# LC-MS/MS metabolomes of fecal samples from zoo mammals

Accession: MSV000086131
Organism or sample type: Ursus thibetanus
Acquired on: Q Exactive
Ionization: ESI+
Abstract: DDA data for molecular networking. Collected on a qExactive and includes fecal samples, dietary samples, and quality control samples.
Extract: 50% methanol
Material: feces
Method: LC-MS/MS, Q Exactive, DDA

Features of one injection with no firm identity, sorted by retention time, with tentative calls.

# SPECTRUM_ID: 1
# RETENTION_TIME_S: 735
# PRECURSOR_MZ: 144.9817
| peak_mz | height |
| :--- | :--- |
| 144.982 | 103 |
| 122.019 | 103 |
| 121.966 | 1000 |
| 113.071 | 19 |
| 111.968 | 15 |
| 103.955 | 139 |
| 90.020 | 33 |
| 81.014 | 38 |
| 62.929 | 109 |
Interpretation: Reads as inorganic or metal-containing ion. Estimated probability 0.80.

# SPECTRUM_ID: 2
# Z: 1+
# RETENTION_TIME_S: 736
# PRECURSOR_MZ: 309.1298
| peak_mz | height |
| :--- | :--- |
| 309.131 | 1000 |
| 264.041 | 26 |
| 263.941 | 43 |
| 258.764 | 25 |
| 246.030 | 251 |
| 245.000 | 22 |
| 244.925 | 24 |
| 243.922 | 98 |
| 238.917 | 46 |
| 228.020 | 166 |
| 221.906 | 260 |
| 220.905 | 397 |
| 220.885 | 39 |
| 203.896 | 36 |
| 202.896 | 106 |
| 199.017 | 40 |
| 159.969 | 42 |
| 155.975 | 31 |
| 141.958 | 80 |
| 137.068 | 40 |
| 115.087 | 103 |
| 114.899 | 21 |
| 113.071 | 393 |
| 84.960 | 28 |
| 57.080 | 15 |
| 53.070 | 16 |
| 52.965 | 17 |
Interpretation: Fragments with one fitting formula: 115.087 C5H11N2O+, 113.071 C5H9N2O+.

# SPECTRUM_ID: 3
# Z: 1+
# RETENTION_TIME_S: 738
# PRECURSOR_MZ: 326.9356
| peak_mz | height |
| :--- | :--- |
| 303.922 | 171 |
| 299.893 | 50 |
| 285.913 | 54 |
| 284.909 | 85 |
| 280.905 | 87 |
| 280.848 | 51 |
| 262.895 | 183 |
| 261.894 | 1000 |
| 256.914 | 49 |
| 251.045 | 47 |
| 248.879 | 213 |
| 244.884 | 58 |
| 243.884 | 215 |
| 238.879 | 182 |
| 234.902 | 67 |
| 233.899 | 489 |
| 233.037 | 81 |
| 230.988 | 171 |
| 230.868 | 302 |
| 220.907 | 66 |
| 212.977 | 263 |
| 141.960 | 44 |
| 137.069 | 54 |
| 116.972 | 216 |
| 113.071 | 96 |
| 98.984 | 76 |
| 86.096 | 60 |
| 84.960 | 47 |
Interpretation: Reads as inorganic or metal-containing ion. Estimated probability 0.80.
